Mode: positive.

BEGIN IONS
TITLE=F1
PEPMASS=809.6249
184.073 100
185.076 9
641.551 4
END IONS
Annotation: Ion formula probably C47H87NO7P+. Retention time: 14.2 min. Collision energy 30.

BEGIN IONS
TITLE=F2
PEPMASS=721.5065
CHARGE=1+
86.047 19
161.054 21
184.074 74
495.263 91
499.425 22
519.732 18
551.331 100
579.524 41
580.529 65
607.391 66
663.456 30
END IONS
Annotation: Ion formula probably C44H70N2O4P+. This ion alone may not settle the call. Retention time: 14.3 min. Collision energy 30.

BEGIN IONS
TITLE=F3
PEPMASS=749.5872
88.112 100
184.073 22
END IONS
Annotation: Likely the lipid PC 33:0 (C41H82NO8P, [M+H]+). What was isolated is the M+1 isotope of that ion. Confidence 0.75. Retention time: 14.3 min. Collision energy 30.

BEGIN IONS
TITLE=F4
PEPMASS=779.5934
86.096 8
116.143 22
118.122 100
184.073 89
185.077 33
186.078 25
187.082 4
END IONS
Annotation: Fragments with one fitting formula: 118.122 C6H16NO+, 116.143 C7H18N+, 86.096 C5H12N+. Retention time: 14.3 min. Collision energy 30.

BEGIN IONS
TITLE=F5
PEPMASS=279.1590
65.582 11
76.937 12
93.668 12
96.322 10
124.672 11
149.023 100 C8H5O3+ (loss of C8H18O)
END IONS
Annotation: Likely formula C16H22O4 ([M+H]+, ion C16H23O4+). Class: Benzene and substituted derivatives. This scan alone may not settle the call. Confidence 0.77. Retention time: 14.3 min. Collision energy 30.
Chance of each structure for C16H22O4 [M+H]+: Dibutyl phthalate, CCCCOC(=O)c1ccccc1C(=O)OCCCC, p=29%; Diisobutyl phthalate, CC(C)COC(=O)c1ccccc1C(=O)OCC(C)C, p=9%; Octyl hydrogen phthalate, CCCCCCCCOC(=O)c1ccccc1C(=O)O, p=6%; not listed, p=56%

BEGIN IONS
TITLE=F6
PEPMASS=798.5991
86.097 12 C5H12N+
146.982 6
170.058 5 C4H13NO4P+
184.073 100 C5H15NO4P+
614.549 21 C40H72NO3+ (loss of C5H13O5P)
615.551 65
616.561 4
629.547 35 C41H73O4+ (loss of C4H12NO4P)
738.544 11 C42H77NO7P+ (loss of C3H8O)
739.543 45
END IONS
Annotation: [M+H]+ of C45H84NO8P; a weak lead is CCCCCC=CCC=CCCCCCCCC(=O)OCC(COP(=O)(O)OCCN(C)C)OC(=O)CCCCCCCCCCCC=CCCCCCC or something close to it. Class: Glycerophospholipids. Confidence 0.51. Retention time: 14.2 min. Collision energy 30.

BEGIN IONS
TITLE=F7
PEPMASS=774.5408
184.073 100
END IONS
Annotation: Ion formula probably C43H78NNaO7P+. This ion alone may not settle the call. Confidence 0.81. The spectrum may be mixed. Retention time: 14.3 min. Collision energy 30.

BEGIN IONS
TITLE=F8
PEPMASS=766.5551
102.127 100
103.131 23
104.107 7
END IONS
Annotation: Fragments with one fitting formula: 104.107 C5H14NO+, 102.127 C6H16N+. The spectrum may be mixed. Retention time: 14.3 min. Collision energy 30.

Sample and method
Species: Caenorhabditis elegans
MS platform: Thermo Orbitrap ID-X Tribrid
Method: positive mode lipidomics, C18
Genotype: wild type
Material: whole worms (day 1 adults)
Medium: NGM plates with OP50, 51 mM NaCl
Time: day 1 adult
Run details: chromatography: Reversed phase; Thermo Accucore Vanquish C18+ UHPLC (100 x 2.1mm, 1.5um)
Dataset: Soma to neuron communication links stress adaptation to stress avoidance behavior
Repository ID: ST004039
